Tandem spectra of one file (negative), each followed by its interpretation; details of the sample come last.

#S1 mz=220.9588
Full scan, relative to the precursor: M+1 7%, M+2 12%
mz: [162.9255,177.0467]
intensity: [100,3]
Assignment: Composition C8H5Cl2O3-; not identified further. The selected precursor is its M+2 isotope peak. tR 35.0 min. CE 35.

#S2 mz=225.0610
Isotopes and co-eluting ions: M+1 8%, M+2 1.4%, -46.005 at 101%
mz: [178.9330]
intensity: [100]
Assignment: Ion formula probably C7H13O8-. A better scan would help confirm this. Some main peaks are unassigned, so the spectrum may be mixed. tR 35.0 min. CE 35.

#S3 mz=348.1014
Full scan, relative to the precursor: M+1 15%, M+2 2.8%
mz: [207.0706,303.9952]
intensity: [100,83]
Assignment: Ion formula probably C16H18N3O4S-. A better scan would help confirm this. tR 35.0 min. CE 35.

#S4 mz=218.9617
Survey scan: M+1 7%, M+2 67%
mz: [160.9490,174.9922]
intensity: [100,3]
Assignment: Ion formula probably C8H5Cl2O3-. A better scan would help confirm this. Some main peaks are unassigned, so the spectrum may be mixed. tR 35.0 min. CE 35.

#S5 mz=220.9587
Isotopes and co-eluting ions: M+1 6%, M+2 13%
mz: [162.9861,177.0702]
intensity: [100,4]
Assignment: Composition C8H5Cl2O3-; not identified further. The selected precursor is its M+2 isotope peak. tR 35.0 min. CE 35.

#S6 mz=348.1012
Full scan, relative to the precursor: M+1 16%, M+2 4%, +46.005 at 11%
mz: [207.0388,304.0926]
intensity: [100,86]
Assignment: Ion formula probably C16H18N3O4S-. A better scan would help confirm this. Some main peaks are unassigned, so the spectrum may be mixed. tR 35.0 min. CE 35.

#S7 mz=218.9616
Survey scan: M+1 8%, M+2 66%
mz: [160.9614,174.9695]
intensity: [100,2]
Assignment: Composition C8H5Cl2O3-; not identified further. Some main peaks are unassigned, so the spectrum may be mixed. tR 35.0 min. CE 35.

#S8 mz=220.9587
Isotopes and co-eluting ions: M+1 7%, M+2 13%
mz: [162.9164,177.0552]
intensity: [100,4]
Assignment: Composition C8H5Cl2O3-; not identified further. The selected precursor is its M+2 isotope peak. tR 35.0 min. CE 35.

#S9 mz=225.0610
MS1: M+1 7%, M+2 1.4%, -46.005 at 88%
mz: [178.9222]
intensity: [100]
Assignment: Ion formula probably C7H13O8-. A better scan would help confirm this. Some main peaks are unassigned, so the spectrum may be mixed. tR 35.1 min. CE 35.

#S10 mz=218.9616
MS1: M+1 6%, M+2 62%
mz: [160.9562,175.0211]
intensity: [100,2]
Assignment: Tentatively 2,4-Dichlorophenoxyacetic acid, O=C(O)COc1ccc(Cl)cc1Cl or a related isomer (C8H6Cl2O3, [M-H]-). tR 35.1 min. CE 35.
Peak formulas, by exact mass: 160.9562 C6H3Cl2O- loss of C2H2O2
Candidates for C8H6Cl2O3 [M-H]-, with the chance of each: 2,4-Dichlorophenoxyacetic acid, O=C(O)COc1ccc(Cl)cc1Cl 0.35 | not listed 0.65

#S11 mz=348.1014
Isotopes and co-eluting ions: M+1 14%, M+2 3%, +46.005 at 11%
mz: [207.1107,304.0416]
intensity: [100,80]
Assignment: Ion formula probably C16H18N3O4S-. A better scan would help confirm this. tR 35.1 min. CE 35.

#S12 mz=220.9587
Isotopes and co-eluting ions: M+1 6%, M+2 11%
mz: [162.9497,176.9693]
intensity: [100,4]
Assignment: Composition C8H5Cl2O3-; not identified further. The selected precursor is its M+2 isotope peak. tR 35.1 min. CE 35.

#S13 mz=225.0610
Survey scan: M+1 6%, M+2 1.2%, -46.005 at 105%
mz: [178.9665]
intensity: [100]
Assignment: Ion formula probably C7H13O8-. A better scan would help confirm this. Some main peaks are unassigned, so the spectrum may be mixed. tR 35.1 min. CE 35.

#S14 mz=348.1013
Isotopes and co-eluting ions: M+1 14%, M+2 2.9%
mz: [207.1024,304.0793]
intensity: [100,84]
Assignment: Tentatively Ampicillin, CC1(C)SC2C(NC(=O)C(N)c3ccccc3)C(=O)N2C1C(=O)O or a related isomer (C16H19N3O4S, [M-H]-). A better scan would help confirm this. tR 35.1 min. CE 35.
Peak formulas, by exact mass: 207.1024 C12H15O3- loss of C4H3N3OS
Candidates for C16H19N3O4S [M-H]-, with the chance of each: Ampicillin, CC1(C)SC2C(NC(=O)C(N)c3ccccc3)C(=O)N2C1C(=O)O 0.68 | Penicillin T, CC1(C)SC2C(NC(=O)Cc3ccc(N)cc3)C(=O)N2C1C(=O)O 0.03 | not listed 0.29

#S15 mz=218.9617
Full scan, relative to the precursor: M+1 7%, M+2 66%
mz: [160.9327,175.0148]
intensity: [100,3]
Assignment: Ion formula probably C8H5Cl2O3-. Some main peaks are unassigned, so the spectrum may be mixed. tR 35.1 min. CE 35.

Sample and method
Listed for the study as a whole: Jatropha curcas, blank sample
Acquired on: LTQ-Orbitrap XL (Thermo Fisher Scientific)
This injection: dev stage: stage 3; organism: Jatropha curcas; tissue: fruit; isolate: KDRI2022_SE15_JC0003
Dataset: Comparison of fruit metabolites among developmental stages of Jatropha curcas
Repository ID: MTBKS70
